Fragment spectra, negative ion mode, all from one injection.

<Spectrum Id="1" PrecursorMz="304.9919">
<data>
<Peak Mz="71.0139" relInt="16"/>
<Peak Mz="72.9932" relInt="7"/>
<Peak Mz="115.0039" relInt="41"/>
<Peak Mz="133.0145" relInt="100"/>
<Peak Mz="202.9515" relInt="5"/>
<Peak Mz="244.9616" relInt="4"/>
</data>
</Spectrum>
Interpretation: Ranked ion formulas (unconfirmed): C6H10O12P- (76% of fragment height). Top candidate: [M-H]- of C6H11O12P. Assuming C6H10O12P-: fragment formulas: 133.0145 C4H5O5-, 115.0039 C4H3O4-, 72.9932 C2HO3-, 71.0139 C3H3O2-. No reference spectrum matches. CE 27.5.

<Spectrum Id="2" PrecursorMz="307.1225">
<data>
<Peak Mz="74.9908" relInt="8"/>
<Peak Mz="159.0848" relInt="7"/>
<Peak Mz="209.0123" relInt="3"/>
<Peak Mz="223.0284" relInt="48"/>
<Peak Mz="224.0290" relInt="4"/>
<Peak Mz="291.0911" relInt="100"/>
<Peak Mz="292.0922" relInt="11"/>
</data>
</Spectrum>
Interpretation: Ranked ion formulas (unconfirmed): C13H23O6S- (79% of fragment height). Top candidate: [M-H]- of C13H24O6S. Assuming C13H23O6S-: fragments: 291.0911 C12H19O6S-, 223.0284 C7H11O6S-, 159.0848 C8H15OS-, 74.9908 C2H3OS-. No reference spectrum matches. CE 27.5.

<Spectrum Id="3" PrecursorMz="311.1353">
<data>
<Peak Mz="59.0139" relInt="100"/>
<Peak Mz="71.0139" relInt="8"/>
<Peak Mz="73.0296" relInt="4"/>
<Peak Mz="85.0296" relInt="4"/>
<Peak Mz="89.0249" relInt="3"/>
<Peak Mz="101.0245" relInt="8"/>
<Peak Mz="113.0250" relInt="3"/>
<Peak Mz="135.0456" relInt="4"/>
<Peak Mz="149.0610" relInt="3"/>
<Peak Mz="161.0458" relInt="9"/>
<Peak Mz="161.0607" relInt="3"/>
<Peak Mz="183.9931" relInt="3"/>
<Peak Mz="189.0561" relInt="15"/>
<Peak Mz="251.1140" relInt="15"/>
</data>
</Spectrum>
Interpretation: Likely formula C10H20O7 ([M+CH3COO]-, ion C12H23O9-). (p = 0.88). CE 27.5.
Annotated peaks: 59.0139: C2H3O2- | 71.0139: C3H3O2- | 85.0296: C4H5O2- | 101.0245: C4H5O3- | 135.0456: C8H7O2- | 161.0458: C6H9O5- | 251.1140: C10H19O7-

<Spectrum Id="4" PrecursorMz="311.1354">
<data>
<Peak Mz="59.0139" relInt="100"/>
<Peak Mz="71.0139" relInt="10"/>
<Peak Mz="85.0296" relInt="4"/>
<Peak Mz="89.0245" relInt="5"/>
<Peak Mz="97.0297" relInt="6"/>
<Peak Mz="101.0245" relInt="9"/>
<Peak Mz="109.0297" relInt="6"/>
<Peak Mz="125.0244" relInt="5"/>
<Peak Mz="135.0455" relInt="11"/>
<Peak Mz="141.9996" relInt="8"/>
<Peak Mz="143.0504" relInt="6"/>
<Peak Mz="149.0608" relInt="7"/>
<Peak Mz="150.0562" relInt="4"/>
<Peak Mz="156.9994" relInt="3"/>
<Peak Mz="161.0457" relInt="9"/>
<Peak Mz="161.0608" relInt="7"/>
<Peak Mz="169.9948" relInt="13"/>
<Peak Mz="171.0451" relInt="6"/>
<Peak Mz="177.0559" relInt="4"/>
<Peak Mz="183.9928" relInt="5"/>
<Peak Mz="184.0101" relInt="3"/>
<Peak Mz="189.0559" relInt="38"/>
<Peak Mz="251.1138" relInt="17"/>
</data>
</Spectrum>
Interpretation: Losses from the precursor: C2H4O2 to 251.1138. By mass alone: 161.0457 C6H9O5-, 109.0297 C6H5O2-, 101.0245 C4H5O3-, 97.0297 C5H5O2-, 71.0139 C3H3O2-, 59.0139 C2H3O2-. No formula scored well. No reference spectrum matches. CE 27.5.

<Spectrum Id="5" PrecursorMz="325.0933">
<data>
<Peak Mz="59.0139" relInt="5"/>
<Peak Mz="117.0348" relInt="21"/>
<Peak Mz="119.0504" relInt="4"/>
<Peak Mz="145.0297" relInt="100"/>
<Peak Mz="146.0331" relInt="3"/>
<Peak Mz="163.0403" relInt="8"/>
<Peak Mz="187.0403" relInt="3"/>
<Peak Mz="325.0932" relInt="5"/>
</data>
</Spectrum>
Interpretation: [M-H]- of C15H18O8; a weak lead is O=C(C=Cc1ccc(O)cc1)OC1C(O)OC(CO)C(O)C1O or something close to it. Class: Cinnamic acids and derivatives. (p = 0.52). CE 27.5.
Annotated peaks: 59.0139: C2H3O2- | 117.0348: C8H5O- | 119.0504: C8H7O- | 145.0297: C9H5O2- | 163.0403: C9H7O3- | 325.0932: precursor
Ranked candidates for C15H18O8 [M-H]-: O=C(C=Cc1ccc(O)cc1)OC1C(O)OC(CO)C(O)C1O, p=0.22 | O=C(C=Cc1ccc(O)cc1)OC1C(CO)OC(O)C(O)C1O, p=0.03 | not listed, p=0.75

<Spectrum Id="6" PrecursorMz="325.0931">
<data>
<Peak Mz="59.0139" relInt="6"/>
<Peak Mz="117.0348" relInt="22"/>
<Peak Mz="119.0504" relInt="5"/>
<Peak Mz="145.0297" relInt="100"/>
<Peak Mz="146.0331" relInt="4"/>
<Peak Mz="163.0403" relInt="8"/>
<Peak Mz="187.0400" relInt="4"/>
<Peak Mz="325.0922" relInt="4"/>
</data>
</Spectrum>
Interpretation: [M-H]- of C15H18O8; a weak lead is O=C(C=Cc1ccc(O)cc1)OC1C(O)OC(CO)C(O)C1O or something close to it. Class: Cinnamic acids and derivatives. (p = 0.52). CE 27.5.
Annotated peaks: 59.0139: C2H3O2- | 117.0348: C8H5O- | 119.0504: C8H7O- | 145.0297: C9H5O2- | 163.0403: C9H7O3- | 325.0922: precursor
Ranked candidates for C15H18O8 [M-H]-: O=C(C=Cc1ccc(O)cc1)OC1C(O)OC(CO)C(O)C1O, p=0.22 | O=C(C=Cc1ccc(O)cc1)OC1C(CO)OC(O)C(O)C1O, p=0.03 | not listed, p=0.75

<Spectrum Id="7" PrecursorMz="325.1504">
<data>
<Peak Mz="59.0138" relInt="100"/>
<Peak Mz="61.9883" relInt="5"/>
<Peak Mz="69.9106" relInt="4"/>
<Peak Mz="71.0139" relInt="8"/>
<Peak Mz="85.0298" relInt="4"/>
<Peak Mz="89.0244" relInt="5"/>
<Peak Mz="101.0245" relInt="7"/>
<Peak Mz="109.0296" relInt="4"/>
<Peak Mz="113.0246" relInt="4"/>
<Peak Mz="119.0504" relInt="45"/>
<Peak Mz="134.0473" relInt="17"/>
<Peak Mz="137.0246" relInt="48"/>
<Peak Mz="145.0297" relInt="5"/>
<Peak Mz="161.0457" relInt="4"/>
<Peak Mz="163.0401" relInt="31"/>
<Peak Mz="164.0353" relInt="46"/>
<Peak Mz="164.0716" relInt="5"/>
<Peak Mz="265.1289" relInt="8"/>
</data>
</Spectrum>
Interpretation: Likely formula C11H22O7 ([M+CH3COO]-, ion C13H25O9-). (p = 0.83). CE 27.5.
Annotated peaks: 59.0138: C2H3O2- | 71.0139: C3H3O2- | 85.0298: C4H5O2- | 89.0244: C3H5O3- | 101.0245: C4H5O3- | 119.0504: C8H7O- | 137.0246: C7H5O3- | 145.0297: C9H5O2- | 161.0457: C6H9O5- | 163.0401: C9H7O3- | 265.1289: C11H21O7-

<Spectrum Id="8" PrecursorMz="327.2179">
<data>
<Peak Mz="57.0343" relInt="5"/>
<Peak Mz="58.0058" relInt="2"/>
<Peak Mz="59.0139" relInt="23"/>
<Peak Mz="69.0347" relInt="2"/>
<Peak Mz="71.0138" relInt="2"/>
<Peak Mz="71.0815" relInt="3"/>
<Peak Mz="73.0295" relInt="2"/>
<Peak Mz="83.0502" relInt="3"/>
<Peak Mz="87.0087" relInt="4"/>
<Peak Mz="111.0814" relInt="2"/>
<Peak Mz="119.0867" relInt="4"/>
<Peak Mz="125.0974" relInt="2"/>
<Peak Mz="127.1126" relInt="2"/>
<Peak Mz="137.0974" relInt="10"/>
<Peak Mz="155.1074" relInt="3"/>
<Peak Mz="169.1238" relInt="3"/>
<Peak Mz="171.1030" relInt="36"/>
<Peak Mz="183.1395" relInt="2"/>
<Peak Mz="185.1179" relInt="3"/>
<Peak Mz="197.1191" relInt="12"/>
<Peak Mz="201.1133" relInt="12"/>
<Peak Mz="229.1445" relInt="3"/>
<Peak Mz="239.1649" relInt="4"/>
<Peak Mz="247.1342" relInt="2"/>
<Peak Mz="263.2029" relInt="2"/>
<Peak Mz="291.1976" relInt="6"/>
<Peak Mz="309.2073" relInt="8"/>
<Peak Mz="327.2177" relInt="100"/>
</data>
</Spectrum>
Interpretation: Likely formula C18H32O5 ([M-H]-, ion C18H31O5-). Class: Fatty Acyls. (p = 0.95). CE 27.5.
Annotated peaks: 57.0343: C3H5O- | 59.0139: C2H3O2- | 69.0347: C4H5O- | 71.0138: C3H3O2- | 73.0295: C3H5O2- | 83.0502: C5H7O- | 87.0087: C3H3O3- | 111.0814: C7H11O- | 119.0867: C9H11- | 125.0974: C8H13O- | 127.1126: C8H15O- | 137.0974: C9H13O- | 155.1074: C9H15O2- | 169.1238: C10H17O2- | 171.1030: C9H15O3- | 183.1395: C11H19O2- | 185.1179: C10H17O3- | 197.1191: C11H17O3- | 201.1133: C10H17O4- | 229.1445: C12H21O4- | 239.1649: C14H23O3- | 247.1342: C15H19O3- | 263.2029: C17H27O2- | 291.1976: C18H27O3- | 309.2073: C18H29O4- | 327.2177: precursor
